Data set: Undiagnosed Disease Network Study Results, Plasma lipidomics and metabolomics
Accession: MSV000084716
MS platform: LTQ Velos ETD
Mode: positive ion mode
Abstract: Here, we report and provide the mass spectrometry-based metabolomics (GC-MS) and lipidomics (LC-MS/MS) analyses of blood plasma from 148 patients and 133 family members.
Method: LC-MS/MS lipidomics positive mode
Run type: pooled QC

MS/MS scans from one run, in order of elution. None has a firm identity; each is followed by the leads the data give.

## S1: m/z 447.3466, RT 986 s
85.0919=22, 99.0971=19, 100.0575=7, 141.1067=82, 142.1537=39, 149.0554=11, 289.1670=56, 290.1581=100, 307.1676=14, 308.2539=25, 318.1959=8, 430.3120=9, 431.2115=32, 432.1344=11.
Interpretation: Best ion formula, uncertain: C28H47O4+. A better scan would help confirm this. Much of the strong signal is not assigned to this ion.

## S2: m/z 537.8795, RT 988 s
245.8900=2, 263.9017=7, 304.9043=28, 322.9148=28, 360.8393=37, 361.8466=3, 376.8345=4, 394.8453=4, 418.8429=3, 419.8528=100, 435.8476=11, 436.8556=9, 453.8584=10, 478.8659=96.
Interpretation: Reads as inorganic or metal-containing ion.

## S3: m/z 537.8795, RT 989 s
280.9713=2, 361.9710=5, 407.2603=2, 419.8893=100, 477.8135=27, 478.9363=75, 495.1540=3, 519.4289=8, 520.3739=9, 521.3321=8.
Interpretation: Reads as inorganic or metal-containing ion. A better scan would help confirm this.

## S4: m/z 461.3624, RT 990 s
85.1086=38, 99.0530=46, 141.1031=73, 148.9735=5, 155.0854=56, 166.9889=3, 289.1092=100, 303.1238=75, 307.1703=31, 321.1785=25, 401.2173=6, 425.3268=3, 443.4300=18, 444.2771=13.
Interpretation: Best ion formula, uncertain: C29H49O4+. A better scan would help confirm this. Much of the strong signal is not assigned to this ion.

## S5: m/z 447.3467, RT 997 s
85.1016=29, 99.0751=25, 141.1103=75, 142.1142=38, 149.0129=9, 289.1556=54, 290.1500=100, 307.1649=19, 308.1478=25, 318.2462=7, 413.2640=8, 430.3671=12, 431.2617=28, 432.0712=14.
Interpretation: Best ion formula, uncertain: C28H47O4+. Much of the strong signal is not assigned to this ion.

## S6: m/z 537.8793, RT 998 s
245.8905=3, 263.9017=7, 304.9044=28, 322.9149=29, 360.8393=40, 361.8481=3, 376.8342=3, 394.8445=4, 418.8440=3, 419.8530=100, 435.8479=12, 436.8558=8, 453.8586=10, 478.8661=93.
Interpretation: Reads as inorganic or metal-containing ion.

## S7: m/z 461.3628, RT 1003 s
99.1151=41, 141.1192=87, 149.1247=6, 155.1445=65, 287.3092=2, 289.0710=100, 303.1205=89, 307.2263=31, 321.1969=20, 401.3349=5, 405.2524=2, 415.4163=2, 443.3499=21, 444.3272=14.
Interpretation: Best ion formula, uncertain: C29H49O4+. A better scan would help confirm this. Much of the strong signal is not assigned to this ion.

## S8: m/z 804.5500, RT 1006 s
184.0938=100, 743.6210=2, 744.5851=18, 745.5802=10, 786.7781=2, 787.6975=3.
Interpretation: Best ion formula, uncertain: C46H79NO8P+. A better scan would help confirm this.

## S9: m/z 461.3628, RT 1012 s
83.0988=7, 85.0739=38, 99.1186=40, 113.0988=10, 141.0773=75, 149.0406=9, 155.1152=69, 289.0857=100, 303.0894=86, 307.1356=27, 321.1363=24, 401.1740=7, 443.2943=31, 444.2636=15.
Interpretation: Best ion formula, uncertain: C29H49O4+. A better scan would help confirm this. Much of the strong signal is not assigned to this ion.

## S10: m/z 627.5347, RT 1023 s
91.0540=19 = C7H7+, 93.0697=11 = C7H9+, 95.0853=32 = C7H11+, 97.1010=11 = C7H13+, 105.0698=16 = C8H9+, 109.1011=18 = C8H13+, 119.0855=23 = C9H11+, 121.1011=10 = C9H13+, 123.1169=10 = C9H15+, 133.1013=18 = C10H13+, 203.1797=21 = C15H23+, 341.3055=100 = C21H41O3+, 395.3158=12 = C24H43O4+, 627.5349=38 = C41H71O4+ precursor.
Interpretation: Best ion formula, uncertain: C41H71O4+.

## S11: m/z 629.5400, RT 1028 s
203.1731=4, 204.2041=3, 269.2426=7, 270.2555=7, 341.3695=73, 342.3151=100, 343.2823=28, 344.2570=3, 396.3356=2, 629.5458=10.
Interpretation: Best ion formula, uncertain: C41H71O4+. The selected precursor is its M+2 isotope peak.

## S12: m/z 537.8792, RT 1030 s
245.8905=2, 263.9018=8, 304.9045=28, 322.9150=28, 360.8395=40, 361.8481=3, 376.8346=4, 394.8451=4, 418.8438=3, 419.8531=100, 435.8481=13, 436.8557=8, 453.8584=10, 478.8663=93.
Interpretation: Reads as inorganic or metal-containing ion.

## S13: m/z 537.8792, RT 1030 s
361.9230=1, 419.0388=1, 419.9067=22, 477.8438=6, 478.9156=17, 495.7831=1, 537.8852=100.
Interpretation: Reads as inorganic or metal-containing ion.

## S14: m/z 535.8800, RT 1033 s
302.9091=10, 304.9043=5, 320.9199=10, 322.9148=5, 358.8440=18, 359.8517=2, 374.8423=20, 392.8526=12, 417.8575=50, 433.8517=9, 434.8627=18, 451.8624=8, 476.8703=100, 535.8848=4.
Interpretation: Reads as inorganic or metal-containing ion.

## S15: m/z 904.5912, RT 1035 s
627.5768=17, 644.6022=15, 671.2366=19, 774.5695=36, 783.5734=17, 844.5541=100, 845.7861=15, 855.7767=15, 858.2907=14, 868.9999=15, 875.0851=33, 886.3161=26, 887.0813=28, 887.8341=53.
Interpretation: Best ion formula, uncertain: C47H87NO13P+.

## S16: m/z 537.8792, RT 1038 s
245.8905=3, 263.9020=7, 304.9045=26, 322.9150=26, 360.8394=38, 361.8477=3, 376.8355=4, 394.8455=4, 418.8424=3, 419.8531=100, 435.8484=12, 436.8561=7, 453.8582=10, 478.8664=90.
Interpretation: Reads as inorganic or metal-containing ion.

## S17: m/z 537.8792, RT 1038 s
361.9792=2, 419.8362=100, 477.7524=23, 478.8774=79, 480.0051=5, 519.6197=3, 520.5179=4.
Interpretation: Reads as inorganic or metal-containing ion. A better scan would help confirm this.

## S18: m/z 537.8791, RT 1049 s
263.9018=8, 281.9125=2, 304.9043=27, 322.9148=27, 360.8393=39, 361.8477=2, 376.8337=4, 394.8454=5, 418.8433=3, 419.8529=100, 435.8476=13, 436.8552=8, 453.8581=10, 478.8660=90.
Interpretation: Reads as inorganic or metal-containing ion.

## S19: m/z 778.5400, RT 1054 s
146.9820=55 = C2H5NaO4P+, 184.0735=3, 465.2378=3, 573.4879=30, 595.4703=100, 719.4625=46 = C39H69NaO8P+ loss of C3H9N, 778.5361=23 = C42H78NNaO8P+ precursor.
Interpretation: Best ion formula, uncertain: C42H78NNaO8P+.

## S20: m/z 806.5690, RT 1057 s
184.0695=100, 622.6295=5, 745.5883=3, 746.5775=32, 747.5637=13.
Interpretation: Best ion formula, uncertain: C46H81NO8P+.

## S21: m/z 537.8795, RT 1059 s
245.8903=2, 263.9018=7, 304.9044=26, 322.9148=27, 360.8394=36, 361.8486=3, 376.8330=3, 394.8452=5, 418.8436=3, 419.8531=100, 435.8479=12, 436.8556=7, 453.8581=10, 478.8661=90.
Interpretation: Reads as inorganic or metal-containing ion.

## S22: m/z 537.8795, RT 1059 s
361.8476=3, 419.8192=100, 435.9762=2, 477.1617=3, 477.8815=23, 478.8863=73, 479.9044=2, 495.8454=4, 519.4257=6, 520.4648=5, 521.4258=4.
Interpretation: Reads as inorganic or metal-containing ion.

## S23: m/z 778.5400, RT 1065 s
146.9819=50 = C2H5NaO4P+, 184.0736=5, 463.2223=3, 573.4878=28, 595.4703=100, 719.4626=57 = C39H69NaO8P+ loss of C3H9N, 778.5359=34 = C42H78NNaO8P+ precursor.
Interpretation: Best ion formula, uncertain: C42H78NNaO8P+. Likely class: Glycerophospholipids.

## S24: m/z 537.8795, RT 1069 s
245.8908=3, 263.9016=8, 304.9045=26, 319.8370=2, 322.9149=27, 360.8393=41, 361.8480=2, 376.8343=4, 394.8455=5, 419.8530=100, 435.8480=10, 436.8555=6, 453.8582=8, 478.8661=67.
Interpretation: Reads as inorganic or metal-containing ion.

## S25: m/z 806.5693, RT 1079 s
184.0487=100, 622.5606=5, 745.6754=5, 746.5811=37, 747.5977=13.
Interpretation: Best ion formula, uncertain: C46H81NO8P+.

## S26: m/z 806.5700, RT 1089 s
184.0531=100, 622.5931=8 = C43H76NO+, 623.4628=3, 626.5911=6, 644.6368=3, 745.5938=7, 746.5219=60 = C44H75O7P+•, 747.5004=25, 806.5624=8 = C46H81NO8P+ precursor.
Interpretation: Best ion formula, uncertain: C46H81NO8P+.

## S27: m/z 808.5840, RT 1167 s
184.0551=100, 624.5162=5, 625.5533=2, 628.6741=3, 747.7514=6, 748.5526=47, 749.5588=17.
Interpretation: Best ion formula, uncertain: C46H83NO8P+. A better scan would help confirm this. Much of the strong signal is not assigned to this ion.

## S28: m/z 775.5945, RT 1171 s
146.9818=100, 184.0734=4 = C5H15NO4P+, 225.2216=2, 272.2964=3, 427.2221=2, 474.2972=6 = C24H45NO6P+, 570.5473=50 = C35H72NO4+, 591.5233=2, 592.5289=62 = C37H70NO4+, 716.5217=14 = C39H75NO8P+ loss of C3H9N, 775.5944=5 = C42H84N2O8P+ precursor.
Interpretation: Best ion formula, uncertain: C42H84N2O8P+. A better scan would help confirm this.

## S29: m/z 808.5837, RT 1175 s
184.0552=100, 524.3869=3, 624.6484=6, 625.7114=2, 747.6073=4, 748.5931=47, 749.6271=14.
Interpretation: Best ion formula, uncertain: C46H83NO8P+. A better scan would help confirm this. Much of the strong signal is not assigned to this ion.
